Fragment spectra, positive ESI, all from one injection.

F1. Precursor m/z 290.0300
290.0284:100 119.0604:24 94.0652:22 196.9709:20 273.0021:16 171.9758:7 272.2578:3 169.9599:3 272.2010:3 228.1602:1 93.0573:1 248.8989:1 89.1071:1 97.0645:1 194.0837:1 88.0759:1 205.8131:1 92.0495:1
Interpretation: No confident formula. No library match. It comes off at 334 s.

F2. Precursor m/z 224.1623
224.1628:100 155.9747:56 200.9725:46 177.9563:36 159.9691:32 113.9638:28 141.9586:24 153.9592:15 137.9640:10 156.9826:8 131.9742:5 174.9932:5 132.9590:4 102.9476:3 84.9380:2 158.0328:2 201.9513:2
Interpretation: Composition C11H23NNaO2+; not identified further. This ion alone may not settle the call. Some main peaks are unassigned, so the spectrum may be mixed. It comes off at 356 s.

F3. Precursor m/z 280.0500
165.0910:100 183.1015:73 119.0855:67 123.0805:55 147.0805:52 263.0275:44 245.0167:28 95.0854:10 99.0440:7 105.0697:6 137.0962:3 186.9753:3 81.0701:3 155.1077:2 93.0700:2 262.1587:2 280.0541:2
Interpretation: By mass alone: 123.0805 C8H11O+, 119.0855 C9H11+, 105.0697 C8H9+, 99.0440 C5H7O2+, 95.0854 C7H11+. Candidate ion formulas, none certain: C10H16ClNO4P+ 0.09. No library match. It comes off at 381 s.

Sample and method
Source given for the study: environmental samples
MS platform: Q Exactive
Preparation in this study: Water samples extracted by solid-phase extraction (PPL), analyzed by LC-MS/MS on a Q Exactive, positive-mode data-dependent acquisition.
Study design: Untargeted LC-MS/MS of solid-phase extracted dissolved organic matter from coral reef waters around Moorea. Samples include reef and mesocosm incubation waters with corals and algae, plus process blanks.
Sample metadata: material: reef seawater dissolved organic matter (PPL extract); setting: coral reef, Moorea; extract: solid-phase extraction (PPL)
Title: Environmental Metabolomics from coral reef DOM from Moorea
